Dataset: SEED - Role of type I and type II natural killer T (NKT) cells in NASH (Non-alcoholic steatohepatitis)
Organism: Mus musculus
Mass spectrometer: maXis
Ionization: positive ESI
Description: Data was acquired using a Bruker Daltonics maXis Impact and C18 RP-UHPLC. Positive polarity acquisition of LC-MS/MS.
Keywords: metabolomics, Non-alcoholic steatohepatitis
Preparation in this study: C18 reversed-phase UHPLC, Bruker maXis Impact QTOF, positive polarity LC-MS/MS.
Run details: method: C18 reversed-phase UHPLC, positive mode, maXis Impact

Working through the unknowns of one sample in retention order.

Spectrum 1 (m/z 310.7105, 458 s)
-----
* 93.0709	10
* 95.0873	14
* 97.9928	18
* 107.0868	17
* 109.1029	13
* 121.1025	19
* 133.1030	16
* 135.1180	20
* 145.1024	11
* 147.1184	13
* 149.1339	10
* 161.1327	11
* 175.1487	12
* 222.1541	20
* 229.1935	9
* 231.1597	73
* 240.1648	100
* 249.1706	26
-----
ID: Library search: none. Formula: undetermined. By mass alone: 109.1029 C8H13+, 107.0868 C8H11+, 95.0873 C7H11+.

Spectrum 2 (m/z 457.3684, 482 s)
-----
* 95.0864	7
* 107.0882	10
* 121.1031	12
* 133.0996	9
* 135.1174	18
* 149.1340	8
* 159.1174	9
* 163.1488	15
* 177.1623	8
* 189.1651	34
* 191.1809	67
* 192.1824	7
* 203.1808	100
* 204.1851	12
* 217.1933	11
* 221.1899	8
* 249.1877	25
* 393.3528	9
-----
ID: Tentatively Oleanolic acid, CC1(C)CCC2(C(=O)O)CCC3(C)C(=CCC4C5(C)CCC(O)C(C)(C)C5CCC43C)C2C1 or a related isomer (C30H48O3, [M+H]+). Class: Prenol lipids. (p = 0.69).
Chance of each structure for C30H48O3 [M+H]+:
- Oleanolic acid, CC1(C)CCC2(C(=O)O)CCC3(C)C(=CCC4C5(C)CCC(O)C(C)(C)C5CCC43C)C2C1: 0.21
- Ursolic acid, CC1CCC2(C(=O)O)CCC3(C)C(=CCC4C5(C)CCC(O)C(C)(C)C5CCC43C)C2C1C: 0.12
- Katonic acid, CC1(C(=O)O)CCC2(C)CCC3(C)C(=CCC4C5(C)CCC(O)C(C)(C)C5CCC43C)C2C1: 0.07
- Ursolic acid (Malol), CC1CC(C(=O)O)C2CCC3(C)C(=CCC4C5(C)CCC(O)C(C)(C)C5CCC43C)C2C1C: 0.05
- Oleanolic Acid (Caryophyllin), CC1(C)CC(C(=O)O)C2CCC3(C)C(=CCC4C5(C)CCC(O)C(C)(C)C5CCC43C)C2C1: 0.05
- not listed: 0.50

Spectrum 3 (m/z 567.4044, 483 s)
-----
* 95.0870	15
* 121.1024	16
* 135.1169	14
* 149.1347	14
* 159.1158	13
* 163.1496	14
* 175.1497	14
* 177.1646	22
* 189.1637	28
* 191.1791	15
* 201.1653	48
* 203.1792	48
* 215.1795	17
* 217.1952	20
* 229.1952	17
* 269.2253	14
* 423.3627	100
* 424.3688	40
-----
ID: Ion formula probably C36H55O5+. (p = 0.88).
Chance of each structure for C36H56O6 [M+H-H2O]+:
- CC1=C(O)C(=O)CC(OC2CC(C)(C)CC3C4=CCC5C6(C)CCC(O)C(C)(CO)C6CCC5(C)C4(C)CCC23C)O1: 0.14
- not listed: 0.86

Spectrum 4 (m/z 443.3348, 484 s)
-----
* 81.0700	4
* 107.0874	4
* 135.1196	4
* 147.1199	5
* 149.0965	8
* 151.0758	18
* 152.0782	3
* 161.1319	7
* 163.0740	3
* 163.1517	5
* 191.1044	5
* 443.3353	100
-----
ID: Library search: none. Formula: undetermined. By mass alone: 107.0874 C8H11+, 81.0700 C6H9+.

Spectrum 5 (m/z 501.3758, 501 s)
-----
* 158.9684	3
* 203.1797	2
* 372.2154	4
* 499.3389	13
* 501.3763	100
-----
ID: Ion formula probably C32H51O4+. What was isolated is the M+2 isotope of that ion.

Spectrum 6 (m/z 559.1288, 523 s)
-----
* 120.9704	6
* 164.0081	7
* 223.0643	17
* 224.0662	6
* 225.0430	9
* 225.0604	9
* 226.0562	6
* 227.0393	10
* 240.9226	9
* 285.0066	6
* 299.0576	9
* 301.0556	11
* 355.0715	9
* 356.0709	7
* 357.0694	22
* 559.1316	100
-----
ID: Reads as siloxane background ion. A better scan would help confirm this. (p = 0.93)

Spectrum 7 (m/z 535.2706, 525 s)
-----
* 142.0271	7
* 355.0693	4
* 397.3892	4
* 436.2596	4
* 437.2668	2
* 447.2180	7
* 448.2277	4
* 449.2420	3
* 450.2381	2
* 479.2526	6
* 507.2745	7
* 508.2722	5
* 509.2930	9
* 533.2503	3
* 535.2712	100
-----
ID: Reads as siloxane background ion. A better scan would help confirm this. (p = 0.82)

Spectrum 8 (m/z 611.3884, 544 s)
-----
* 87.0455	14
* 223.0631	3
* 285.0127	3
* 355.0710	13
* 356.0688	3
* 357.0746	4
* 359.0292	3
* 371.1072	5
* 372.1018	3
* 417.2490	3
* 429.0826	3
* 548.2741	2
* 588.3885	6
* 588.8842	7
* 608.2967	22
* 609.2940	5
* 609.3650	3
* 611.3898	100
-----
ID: Reads as siloxane background ion. A better scan would help confirm this. (p = 0.93)

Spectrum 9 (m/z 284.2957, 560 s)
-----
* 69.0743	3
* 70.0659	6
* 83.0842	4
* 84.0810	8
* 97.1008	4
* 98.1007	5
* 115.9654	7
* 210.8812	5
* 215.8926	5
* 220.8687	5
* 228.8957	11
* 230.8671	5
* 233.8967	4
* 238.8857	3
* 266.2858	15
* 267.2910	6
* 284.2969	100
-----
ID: Likely formula C18H37NO ([M+H]+, ion C18H38NO+).

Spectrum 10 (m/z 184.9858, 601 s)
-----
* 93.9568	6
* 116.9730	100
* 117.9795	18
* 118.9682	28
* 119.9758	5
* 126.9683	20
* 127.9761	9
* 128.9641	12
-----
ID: Reads as inorganic or metal-containing ion. (p = 0.80)

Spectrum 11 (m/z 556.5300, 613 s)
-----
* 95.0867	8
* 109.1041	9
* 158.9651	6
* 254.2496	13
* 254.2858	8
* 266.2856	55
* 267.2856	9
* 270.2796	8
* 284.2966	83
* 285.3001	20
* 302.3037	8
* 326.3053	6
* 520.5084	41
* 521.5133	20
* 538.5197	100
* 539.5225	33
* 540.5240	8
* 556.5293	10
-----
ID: Probably Cer 34:0;O3, C34H69NO4, as [M+H]+. (p = 0.86)

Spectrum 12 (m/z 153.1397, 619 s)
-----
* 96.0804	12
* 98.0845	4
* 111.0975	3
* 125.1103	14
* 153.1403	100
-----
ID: The ion is C9H17N2+. A better scan would help confirm this.

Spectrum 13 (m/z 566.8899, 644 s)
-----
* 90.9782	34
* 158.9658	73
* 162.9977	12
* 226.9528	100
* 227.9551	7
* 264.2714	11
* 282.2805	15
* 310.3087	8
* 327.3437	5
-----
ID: Reads as inorganic or metal-containing ion. (p = 0.80)

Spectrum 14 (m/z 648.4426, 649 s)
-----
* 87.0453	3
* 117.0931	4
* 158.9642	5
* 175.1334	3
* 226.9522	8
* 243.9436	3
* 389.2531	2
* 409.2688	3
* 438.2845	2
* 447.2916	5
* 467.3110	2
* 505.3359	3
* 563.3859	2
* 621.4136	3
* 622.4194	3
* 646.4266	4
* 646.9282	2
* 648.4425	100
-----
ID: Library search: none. Formula: undetermined. By mass alone: 117.0931 C6H13O2+, 87.0453 C4H7O2+.

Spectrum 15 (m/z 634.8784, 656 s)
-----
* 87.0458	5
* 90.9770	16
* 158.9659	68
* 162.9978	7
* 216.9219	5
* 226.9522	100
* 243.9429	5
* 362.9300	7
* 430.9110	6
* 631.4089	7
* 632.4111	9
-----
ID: Reads as inorganic or metal-containing ion. (p = 0.80)

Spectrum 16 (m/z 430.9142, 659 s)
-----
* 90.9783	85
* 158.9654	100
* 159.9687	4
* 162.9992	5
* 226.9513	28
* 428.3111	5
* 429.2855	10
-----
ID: Reads as inorganic or metal-containing ion. (p = 0.80)

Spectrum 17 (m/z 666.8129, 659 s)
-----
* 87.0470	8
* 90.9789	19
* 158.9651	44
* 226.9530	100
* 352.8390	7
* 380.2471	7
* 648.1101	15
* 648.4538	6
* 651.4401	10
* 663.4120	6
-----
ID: Reads as inorganic or metal-containing ion. (p = 0.80)

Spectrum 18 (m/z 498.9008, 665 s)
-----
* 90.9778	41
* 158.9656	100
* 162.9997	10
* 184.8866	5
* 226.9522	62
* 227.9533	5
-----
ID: Likely salt cluster ion: C7H3O10F6Na6+. (p = 0.96)

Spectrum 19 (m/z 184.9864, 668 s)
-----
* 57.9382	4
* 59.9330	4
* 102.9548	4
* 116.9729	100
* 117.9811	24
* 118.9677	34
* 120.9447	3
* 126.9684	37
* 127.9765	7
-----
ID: Reads as inorganic or metal-containing ion. (p = 0.80)

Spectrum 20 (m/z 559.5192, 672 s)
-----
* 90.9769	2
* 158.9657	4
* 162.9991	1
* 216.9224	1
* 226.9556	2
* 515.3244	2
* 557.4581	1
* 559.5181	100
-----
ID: Reads as inorganic or metal-containing ion. (p = 0.80)

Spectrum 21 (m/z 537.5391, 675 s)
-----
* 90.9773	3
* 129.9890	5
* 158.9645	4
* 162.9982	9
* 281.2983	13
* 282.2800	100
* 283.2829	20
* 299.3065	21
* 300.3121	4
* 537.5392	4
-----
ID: Tentatively N-[2-(hexadecanoylamino)ethyl]hexadecanamide, CCCCCCCCCCCCCCCC(=O)NCCNC(=O)CCCCCCCCCCCCCCC or a related isomer (C34H68N2O2, [M+H]+). A better scan would help confirm this. (p = 0.56).
Chance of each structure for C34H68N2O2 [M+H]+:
- N-[2-(hexadecanoylamino)ethyl]hexadecanamide, CCCCCCCCCCCCCCCC(=O)NCCNC(=O)CCCCCCCCCCCCCCC: 0.56
- not listed: 0.44

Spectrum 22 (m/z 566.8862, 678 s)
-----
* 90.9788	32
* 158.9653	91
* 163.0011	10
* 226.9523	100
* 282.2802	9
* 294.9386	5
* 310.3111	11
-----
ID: Reads as inorganic or metal-containing ion. (p = 0.80)

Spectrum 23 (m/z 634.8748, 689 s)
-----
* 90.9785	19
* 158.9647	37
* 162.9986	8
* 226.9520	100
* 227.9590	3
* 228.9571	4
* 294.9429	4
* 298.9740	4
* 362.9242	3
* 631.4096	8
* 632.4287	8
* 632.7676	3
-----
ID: Reads as inorganic or metal-containing ion. (p = 0.80)

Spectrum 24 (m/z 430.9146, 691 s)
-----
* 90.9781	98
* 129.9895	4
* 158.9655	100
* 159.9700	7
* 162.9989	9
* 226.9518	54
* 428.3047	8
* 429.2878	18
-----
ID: Likely salt cluster ion: C6H6O12Na7+. (p = 0.84)

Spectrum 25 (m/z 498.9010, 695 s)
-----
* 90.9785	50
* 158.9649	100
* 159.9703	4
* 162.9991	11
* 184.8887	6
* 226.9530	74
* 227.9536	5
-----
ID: Likely salt cluster ion: C7H3O10F6Na6+. (p = 0.96)
